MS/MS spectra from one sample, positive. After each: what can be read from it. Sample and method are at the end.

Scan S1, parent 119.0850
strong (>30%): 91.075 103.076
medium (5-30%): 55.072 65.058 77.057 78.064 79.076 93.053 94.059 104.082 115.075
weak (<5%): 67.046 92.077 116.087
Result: Ion formula C9H11+; adduct and structure open. This scan alone may not settle the call. Much of the strong signal is not assigned to this ion. RT 132 s.

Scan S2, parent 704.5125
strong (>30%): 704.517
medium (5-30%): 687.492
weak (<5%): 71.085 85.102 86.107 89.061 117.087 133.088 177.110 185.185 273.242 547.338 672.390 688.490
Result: Best ion formula, uncertain: C34H74NO13+. Likely class: Organooxygen compounds. RT 138 s.
Peaks:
  71.085 C5H11+
  85.102 C6H13+
  89.061 C4H9O2+
  177.110 C8H17O4+
  273.242 C16H33O3+
  687.492 C34H71O13+ (loss of NH3)
  704.517 precursor

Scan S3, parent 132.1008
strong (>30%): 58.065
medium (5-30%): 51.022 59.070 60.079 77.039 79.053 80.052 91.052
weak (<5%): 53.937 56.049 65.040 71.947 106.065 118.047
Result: Ion formula C6H14NO2+; adduct and structure open. This scan alone may not settle the call. RT 112 s.
Peaks:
  51.022 C4H3+ (loss of C2H11NO2)
  56.049 C3H6N+ (loss of C3H8O2)
  58.065 C3H8N+ (loss of C3H6O2)
  79.053 C6H7+ (loss of 2 H2O + NH3)
Candidates, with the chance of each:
  (2-hydroxy-3-oxopropyl)-trimethylazanium, C[N+](C)(C)CC(O)C=O as [M]+: 0.17
  Beta-alanine betaine, C[N+](C)(C)CCC(=O)[O-] as [M+H]+: 0.13
  none of these: 0.70

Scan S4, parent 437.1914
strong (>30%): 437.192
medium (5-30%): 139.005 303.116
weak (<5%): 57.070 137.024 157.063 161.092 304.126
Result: Best ion formula, uncertain: C24H30NaO6+. This ion alone may not settle the call. RT 127 s.
Peaks:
  57.070 C4H9+
  137.024 C7H5O3+
  161.092 C9H14NaO+
  437.192 precursor

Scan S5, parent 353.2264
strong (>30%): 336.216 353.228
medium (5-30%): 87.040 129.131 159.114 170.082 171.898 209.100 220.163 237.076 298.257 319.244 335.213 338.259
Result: Best ion formula, uncertain: C18H34NaO5+. This scan alone may not settle the call. RT 118 s.

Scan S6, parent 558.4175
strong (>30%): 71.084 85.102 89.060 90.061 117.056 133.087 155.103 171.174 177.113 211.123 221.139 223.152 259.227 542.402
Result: C27H60NO10+; most likely C27H56O10 as [M+NH4]+. No structure assigned. Likely class: Organooxygen compounds. RT 134 s.
Peaks:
  71.084 C5H11+
  85.102 C6H13+
  89.060 C4H9O2+
  117.056 C5H9O3+
  133.087 C6H13O3+
  171.174 C11H23O+
  177.113 C8H17O4+
  221.139 C10H21O5+
  223.152 C10H23O5+
  259.227 C15H31O3+
Candidates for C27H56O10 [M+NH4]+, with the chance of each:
  CCCCCCCCCOCCOCCOCCOCCOCCOCCOCCOCCOCCO: 0.43
  CCCCCCCCCC(O)COCCOCCOCCOCCOCCOCCOCCOCCO: 0.04
  none of these: 0.53

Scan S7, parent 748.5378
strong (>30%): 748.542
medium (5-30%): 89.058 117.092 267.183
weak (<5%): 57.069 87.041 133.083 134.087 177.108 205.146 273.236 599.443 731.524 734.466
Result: Best ion formula, uncertain: C36H78NO14+. This scan alone may not settle the call. RT 139 s.

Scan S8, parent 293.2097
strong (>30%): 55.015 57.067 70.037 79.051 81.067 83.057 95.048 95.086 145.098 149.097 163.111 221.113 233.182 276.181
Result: Ion formula C18H29O3+; adduct and structure open. Much of the strong signal is not assigned to this ion. RT 123 s.

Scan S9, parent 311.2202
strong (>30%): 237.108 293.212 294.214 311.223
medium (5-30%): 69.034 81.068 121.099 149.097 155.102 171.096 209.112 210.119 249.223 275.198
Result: Best ion formula, uncertain: C18H31O4+. RT 122 s.
Peaks:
  69.034 C4H5O+
  81.068 C6H9+
  149.097 C10H13O+ (loss of C8H18O3)
  249.223 C17H29O+ (loss of CH2O3)
  275.198 C18H27O2+ (loss of 2 H2O)
  293.212 C18H29O3+ (loss of H2O)
  311.223 precursor

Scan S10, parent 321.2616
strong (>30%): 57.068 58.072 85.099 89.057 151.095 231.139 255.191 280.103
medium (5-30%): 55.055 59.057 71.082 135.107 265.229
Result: C17H37O5+; most likely C17H36O5 as [M+H]+. No structure assigned. Much of the strong signal is not assigned to this ion. RT 137 s.

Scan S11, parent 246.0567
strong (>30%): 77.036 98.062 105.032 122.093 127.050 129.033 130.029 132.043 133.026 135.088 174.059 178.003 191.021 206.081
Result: Not annotated. RT 116 s.

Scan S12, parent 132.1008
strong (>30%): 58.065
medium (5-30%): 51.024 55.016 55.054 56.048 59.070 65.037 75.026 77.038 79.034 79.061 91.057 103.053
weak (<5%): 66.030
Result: Ion formula C6H14NO2+; adduct and structure open. This scan alone may not settle the call. RT 114 s.
Peaks:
  51.024 C4H3+ (loss of C2H11NO2)
  55.054 C4H7+ (loss of C2H7NO2)
  56.048 C3H6N+ (loss of C3H8O2)
  58.065 C3H8N+ (loss of C3H6O2)
  65.037 C5H5+ (loss of CH9NO2)
Candidates, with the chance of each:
  (2-hydroxy-3-oxopropyl)-trimethylazanium, C[N+](C)(C)CC(O)C=O as [M]+: 0.17
  Beta-alanine betaine, C[N+](C)(C)CCC(=O)[O-] as [M+H]+: 0.13
  none of these: 0.70

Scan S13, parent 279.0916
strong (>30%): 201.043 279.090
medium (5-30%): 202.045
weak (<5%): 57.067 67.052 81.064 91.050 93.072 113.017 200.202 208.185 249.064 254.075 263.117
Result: Tentatively Triphenylphosphine oxide, O=P(c1ccccc1)(c1ccccc1)c1ccccc1 (C18H15OP, [M+H]+). RT 118 s.

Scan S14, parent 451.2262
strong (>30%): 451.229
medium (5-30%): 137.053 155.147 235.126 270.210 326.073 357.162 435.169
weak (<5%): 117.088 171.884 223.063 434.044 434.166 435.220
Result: Ion formula C22H36NaO8+; adduct and structure open. This ion alone may not settle the call. RT 111 s.

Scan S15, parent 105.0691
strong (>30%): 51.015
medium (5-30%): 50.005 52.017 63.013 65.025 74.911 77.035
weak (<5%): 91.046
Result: Best ion formula, uncertain: C8H9+. This scan alone may not settle the call. Much of the strong signal is not assigned to this ion. RT 120 s.

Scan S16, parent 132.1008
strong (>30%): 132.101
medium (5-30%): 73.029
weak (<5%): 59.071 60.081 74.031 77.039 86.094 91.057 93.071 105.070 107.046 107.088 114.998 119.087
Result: Ion formula C6H14NO2+; adduct and structure open. This scan alone may not settle the call. RT 113 s.

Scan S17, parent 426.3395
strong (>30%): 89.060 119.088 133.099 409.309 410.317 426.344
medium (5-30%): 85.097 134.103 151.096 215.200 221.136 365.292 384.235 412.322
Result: Best ion formula, uncertain: C21H48NO7+. This scan alone may not settle the call. Much of the strong signal is not assigned to this ion. RT 136 s.

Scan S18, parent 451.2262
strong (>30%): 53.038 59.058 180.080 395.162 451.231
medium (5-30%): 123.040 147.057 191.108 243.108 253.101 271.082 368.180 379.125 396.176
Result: Ion formula C22H36NaO8+; adduct and structure open. This ion alone may not settle the call. RT 111 s.

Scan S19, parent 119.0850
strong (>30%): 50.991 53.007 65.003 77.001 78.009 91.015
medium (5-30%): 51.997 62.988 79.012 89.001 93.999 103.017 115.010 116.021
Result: Ion formula C9H11+; adduct and structure open. This scan alone may not settle the call. Much of the strong signal is not assigned to this ion. RT 128 s.

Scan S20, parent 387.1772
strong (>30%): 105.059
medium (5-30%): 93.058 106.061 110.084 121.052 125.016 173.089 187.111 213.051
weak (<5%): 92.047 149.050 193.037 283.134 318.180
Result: Best ion formula, uncertain: C22H27O6+. This scan alone may not settle the call. Much of the strong signal is not assigned to this ion. RT 120 s.

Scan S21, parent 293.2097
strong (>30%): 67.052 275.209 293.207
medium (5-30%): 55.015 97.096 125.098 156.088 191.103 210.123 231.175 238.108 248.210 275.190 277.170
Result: Ion formula C18H29O3+; adduct and structure open. This scan alone may not settle the call. Much of the strong signal is not assigned to this ion. RT 123 s.

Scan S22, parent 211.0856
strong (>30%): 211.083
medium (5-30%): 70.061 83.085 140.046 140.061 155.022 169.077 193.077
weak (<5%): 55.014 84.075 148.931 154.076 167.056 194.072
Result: Precursor loses H2O to 193.077, C2H2O to 169.077, C4H8 to 155.022. Low-mass fragments fit 83.085 C6H11+. RT 118 s.

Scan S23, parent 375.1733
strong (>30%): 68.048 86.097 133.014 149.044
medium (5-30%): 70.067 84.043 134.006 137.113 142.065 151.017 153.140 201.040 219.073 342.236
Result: Low-mass fragments fit 142.065 C10H8N+, 86.097 C5H12N+. Possible markers: 86.097 (leucine or isoleucine immonium). RT 109 s.

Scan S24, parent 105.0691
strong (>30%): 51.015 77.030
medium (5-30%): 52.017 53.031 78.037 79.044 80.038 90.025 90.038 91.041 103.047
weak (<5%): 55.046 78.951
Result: Best ion formula, uncertain: C8H9+. This scan alone may not settle the call. Much of the strong signal is not assigned to this ion. RT 120 s.

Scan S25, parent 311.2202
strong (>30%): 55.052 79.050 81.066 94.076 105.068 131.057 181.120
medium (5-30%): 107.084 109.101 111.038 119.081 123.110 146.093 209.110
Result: Best ion formula, uncertain: C18H31O4+. Much of the strong signal is not assigned to this ion. RT 123 s.

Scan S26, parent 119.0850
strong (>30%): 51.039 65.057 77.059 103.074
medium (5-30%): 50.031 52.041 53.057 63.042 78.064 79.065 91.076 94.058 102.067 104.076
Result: Best ion formula, uncertain: C9H11+. This scan alone may not settle the call. Much of the strong signal is not assigned to this ion. RT 132 s.

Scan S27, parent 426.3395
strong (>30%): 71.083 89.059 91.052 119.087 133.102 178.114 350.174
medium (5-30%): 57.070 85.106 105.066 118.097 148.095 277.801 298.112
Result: Best ion formula, uncertain: C21H48NO7+. This scan alone may not settle the call. RT 136 s.

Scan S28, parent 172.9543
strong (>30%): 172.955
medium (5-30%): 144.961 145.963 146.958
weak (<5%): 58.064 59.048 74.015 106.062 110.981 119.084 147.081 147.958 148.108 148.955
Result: Reads as inorganic or metal-containing ion. RT 111 s.

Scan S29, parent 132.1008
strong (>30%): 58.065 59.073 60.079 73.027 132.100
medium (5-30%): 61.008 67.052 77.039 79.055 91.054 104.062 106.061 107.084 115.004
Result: Formula candidates: C6H14NO2+ (52% of fragment height). Precursor loses C3H9N to 73.027. Low-mass fragments fit 73.027 C3H5O2+, 60.079 C3H10N+, 58.065 C3H8N+. RT 113 s.

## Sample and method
Organism or sample type: Antarctic bacteria
MS platform: Agilent QTOF
Run details: treatment: sodium nitroprusside (SNP)
Project: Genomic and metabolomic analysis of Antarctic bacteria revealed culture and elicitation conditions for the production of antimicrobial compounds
Keywords: Metabolome, Antarctic, Bacteria
